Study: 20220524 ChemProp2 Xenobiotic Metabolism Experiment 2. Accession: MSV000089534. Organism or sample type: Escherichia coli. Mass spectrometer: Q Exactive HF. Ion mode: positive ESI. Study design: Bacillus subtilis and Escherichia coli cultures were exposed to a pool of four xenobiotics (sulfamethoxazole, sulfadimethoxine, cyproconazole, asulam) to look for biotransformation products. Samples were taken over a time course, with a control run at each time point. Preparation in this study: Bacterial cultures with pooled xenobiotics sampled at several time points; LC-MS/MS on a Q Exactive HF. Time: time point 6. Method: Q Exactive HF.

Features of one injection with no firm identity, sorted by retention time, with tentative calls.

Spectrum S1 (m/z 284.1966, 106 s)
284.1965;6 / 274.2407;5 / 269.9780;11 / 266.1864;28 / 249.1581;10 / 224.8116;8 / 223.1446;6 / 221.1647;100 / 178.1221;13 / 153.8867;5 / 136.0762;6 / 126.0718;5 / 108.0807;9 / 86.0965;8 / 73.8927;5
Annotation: Tentative composition C14H26N3O3+. Another ion of the same compound would help confirm this. Confidence 0.65.
Peak formulas, by exact mass: 86.0965 C5H12N+ | 108.0807 C7H10N+ | 136.0762 C8H10NO+ | 178.1221 C11H16NO+ | 221.1647 C13H21N2O+ (CH5NO2 lost) | 223.1446 C12H19N2O2+ (C2H7NO lost) | 266.1864 C14H24N3O2+ (H2O lost) | 284.1965 C14H26N3O3+ precursor

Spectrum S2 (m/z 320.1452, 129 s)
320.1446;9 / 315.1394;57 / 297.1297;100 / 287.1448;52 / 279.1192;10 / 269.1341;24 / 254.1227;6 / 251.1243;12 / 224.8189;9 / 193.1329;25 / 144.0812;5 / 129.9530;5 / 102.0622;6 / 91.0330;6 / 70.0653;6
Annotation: By mass alone: 144.0812 C10H10N+, 70.0653 C4H8N+. No formula scored well. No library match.

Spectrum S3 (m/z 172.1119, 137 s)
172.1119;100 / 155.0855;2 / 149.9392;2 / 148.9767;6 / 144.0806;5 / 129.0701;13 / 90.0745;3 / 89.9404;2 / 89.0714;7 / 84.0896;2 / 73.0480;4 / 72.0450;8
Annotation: Tentative composition C12H14N+.

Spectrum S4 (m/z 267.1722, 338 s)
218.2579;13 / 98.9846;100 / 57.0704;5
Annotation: Likely formula C12H27O4P ([M+H]+, ion C12H28O4P+). Confidence 0.80.
Peak formulas, by exact mass: 57.0704 C4H9+ | 98.9846 H4O4P+
Possible structures for C12H27O4P [M+H]+ (probability): Tributyl phosphate, CCCCOP(=O)(OCCCC)OCCCC: 0.36 | Triisobutyl phosphate, CC(C)COP(=O)(OCC(C)C)OCC(C)C: 0.05 | other: 0.59

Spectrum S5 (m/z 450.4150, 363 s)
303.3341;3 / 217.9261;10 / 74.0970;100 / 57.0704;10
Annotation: By mass alone: 74.0970 C4H12N+, 57.0704 C4H9+. No formula scored well. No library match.
